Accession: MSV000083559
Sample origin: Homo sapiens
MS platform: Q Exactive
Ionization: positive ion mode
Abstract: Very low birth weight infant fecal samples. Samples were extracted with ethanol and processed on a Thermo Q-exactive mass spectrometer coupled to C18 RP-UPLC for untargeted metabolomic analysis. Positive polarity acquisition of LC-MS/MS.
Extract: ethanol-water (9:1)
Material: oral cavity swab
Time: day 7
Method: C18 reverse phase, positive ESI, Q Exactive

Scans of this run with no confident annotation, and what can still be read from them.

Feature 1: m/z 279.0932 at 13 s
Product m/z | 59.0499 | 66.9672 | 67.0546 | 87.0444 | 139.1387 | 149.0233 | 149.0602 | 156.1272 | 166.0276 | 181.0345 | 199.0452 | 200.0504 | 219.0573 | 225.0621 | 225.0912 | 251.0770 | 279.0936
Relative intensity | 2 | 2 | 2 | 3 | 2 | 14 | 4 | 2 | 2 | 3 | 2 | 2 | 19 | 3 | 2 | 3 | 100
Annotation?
The ion is C18H16OP+. This scan alone may not settle the call.

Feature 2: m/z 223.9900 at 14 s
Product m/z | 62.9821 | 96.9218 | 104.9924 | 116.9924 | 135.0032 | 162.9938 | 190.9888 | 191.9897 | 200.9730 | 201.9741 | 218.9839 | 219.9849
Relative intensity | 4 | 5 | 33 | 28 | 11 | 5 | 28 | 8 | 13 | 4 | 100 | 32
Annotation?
Likely metal adduct ion. (p = 0.58)

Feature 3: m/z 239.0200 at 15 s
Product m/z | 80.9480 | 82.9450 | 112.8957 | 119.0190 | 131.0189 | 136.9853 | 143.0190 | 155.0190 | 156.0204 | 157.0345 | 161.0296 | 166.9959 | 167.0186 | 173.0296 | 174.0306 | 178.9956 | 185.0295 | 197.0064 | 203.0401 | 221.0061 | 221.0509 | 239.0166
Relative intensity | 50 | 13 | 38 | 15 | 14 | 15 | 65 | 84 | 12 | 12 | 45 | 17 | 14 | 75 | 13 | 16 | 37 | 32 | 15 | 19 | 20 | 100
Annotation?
Not annotated.

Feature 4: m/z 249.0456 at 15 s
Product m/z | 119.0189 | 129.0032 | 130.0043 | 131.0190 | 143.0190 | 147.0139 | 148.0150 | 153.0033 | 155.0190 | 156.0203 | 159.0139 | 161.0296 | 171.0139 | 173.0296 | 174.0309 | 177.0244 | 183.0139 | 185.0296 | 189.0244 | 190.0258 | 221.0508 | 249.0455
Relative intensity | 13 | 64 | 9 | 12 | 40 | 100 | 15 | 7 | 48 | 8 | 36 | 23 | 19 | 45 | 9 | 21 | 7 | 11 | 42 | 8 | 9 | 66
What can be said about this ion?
Mass differences fit C2H4O2 to 189.0244, CH2O2 + H2O to 185.0296.

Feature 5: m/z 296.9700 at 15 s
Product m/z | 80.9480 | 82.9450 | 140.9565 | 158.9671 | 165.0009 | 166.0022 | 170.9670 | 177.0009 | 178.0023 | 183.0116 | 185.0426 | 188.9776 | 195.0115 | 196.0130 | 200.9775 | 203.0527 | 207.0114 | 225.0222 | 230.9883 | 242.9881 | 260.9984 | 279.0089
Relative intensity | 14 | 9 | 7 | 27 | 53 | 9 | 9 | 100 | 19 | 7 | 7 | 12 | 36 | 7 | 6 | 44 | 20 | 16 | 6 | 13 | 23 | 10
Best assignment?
Likely calcium adduct ion: CaC5H9N2O8S+. (p = 0.51)

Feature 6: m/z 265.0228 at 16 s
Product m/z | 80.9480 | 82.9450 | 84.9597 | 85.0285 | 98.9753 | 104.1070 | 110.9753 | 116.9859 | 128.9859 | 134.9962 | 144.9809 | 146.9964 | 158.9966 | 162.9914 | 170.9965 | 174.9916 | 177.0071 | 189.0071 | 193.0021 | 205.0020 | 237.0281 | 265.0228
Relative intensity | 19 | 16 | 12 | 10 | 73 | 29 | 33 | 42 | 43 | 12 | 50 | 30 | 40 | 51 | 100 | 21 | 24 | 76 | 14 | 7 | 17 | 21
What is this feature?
Likely calcium adduct ion: CaC7H13O8+. (p = 0.97)

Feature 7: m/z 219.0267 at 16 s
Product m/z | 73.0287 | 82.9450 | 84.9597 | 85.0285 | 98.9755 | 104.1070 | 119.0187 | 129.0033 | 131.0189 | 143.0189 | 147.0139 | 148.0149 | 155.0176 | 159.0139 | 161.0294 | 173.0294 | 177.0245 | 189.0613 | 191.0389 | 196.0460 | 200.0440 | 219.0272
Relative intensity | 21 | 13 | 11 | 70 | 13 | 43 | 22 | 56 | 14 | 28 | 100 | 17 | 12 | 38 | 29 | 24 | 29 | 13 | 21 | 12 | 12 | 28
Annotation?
Tentative composition C6H12KO6+. Some main peaks are unassigned, so the spectrum may be mixed.

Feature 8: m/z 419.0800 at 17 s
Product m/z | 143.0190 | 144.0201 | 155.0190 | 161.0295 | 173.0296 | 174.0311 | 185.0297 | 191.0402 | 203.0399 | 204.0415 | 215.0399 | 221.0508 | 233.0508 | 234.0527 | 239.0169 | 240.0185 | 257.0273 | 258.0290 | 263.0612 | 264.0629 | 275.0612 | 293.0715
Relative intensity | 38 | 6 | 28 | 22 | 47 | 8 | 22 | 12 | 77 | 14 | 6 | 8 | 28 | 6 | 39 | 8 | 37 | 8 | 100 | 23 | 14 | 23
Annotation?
Mass differences fit C6H10O5 to 257.0273, C6H12O6 to 239.0169.

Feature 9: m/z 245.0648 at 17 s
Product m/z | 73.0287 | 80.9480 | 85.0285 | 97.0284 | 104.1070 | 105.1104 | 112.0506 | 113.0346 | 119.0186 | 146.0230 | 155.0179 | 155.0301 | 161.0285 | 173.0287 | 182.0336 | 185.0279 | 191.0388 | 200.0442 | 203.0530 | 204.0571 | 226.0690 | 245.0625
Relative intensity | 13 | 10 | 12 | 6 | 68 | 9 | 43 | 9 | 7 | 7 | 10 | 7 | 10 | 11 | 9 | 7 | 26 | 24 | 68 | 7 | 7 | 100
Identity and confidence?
Mass differences fit CH3NO to 200.0442. Small ions: 113.0346 C4H5N2O2+, 85.0285 C4H5O2+, 73.0287 C3H5O2+.

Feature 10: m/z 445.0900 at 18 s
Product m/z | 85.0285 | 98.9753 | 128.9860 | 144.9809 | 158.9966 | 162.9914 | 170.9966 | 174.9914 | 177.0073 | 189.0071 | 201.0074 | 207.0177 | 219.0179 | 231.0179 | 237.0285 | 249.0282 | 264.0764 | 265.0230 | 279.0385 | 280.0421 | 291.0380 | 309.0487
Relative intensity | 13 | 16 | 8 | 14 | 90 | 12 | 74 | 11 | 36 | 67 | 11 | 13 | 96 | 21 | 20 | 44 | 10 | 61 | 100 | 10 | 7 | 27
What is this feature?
Likely metal adduct ion. (p = 0.50)

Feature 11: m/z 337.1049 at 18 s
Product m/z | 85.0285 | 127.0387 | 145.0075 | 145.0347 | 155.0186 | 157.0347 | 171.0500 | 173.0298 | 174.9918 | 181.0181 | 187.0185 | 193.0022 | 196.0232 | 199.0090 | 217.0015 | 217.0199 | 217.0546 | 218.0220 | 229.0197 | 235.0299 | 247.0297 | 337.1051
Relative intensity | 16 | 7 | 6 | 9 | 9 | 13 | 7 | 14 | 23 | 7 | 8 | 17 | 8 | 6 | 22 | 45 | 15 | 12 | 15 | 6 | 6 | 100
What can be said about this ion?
Tentative composition C18H18NaO5+. This scan alone may not settle the call. Some main peaks are unassigned, so the spectrum may be mixed.

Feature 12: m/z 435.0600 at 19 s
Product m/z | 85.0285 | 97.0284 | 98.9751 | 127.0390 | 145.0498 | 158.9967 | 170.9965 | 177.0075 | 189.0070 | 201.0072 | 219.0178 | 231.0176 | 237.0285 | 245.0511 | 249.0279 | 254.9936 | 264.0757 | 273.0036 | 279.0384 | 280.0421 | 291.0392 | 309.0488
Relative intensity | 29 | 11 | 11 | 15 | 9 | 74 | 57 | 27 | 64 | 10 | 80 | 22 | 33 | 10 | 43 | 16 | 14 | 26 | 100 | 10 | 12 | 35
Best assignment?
Likely metal adduct ion. (p = 0.52)

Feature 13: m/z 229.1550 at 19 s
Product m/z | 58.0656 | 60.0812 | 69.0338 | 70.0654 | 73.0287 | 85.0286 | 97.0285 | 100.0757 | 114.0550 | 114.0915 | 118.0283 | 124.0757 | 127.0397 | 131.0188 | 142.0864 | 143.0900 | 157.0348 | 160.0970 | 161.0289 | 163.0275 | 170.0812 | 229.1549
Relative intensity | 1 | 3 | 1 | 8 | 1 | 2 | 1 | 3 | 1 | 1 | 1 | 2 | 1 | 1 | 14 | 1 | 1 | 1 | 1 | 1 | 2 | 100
ann | C3H8N+ | C3H10N+ | C4H5O+ | C4H8N+ | C3H5O2+ | C4H5O2+ | C5H5O2+ | C5H10NO+ | C5H8NO2+ | C6H12NO+ | C7H4NO+ | C7H10NO+ | C6H7O3+ | - | C7H12NO2+ | - | - | C7H14NO3+ | - | - | C8H12NO3+ | C11H21N2O3+ precursor
Best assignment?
[M]+ of C11H21N2O3; best candidate, uncertain: Tmap, CC(C(=O)N1CCCC1C(=O)[O-])[N+](C)(C)C. Likely class: Carboxylic acids and derivatives. (p = 0.67).
Chance of each structure for C11H20N2O3 [M]+: Tmap, CC(C(=O)N1CCCC1C(=O)[O-])[N+](C)(C)C 0.67; other 0.33

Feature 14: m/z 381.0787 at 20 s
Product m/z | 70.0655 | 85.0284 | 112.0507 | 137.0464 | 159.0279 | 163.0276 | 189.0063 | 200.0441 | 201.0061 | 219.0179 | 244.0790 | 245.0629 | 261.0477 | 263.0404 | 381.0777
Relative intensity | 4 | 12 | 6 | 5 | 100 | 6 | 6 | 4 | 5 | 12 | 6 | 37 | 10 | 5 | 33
ann | - | C4H5O2+ | - | - | C6H7O5+ | - | - | - | - | - | - | - | - | C9H11O9+ | C12H22KO11+ precursor
What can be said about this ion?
Tentative composition C12H22KO11+. This scan alone may not settle the call. (p = 0.74)

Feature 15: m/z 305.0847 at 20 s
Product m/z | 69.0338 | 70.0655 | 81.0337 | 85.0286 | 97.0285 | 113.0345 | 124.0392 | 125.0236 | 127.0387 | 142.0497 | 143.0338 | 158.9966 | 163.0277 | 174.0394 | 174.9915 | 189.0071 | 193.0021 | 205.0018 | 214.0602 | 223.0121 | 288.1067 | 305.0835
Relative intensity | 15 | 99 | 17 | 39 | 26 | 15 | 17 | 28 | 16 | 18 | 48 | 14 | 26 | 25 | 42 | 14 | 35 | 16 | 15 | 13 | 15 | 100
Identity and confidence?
Small ions: 142.0497 C6H8NO3+, 125.0236 C6H5O3+, 113.0345 C4H5N2O2+, 85.0286 C4H5O2+, 81.0337 C5H5O+, 70.0655 C4H8N+, 69.0338 C4H5O+. Often a marker: 70.0655 (proline immonium); isomers are possible.
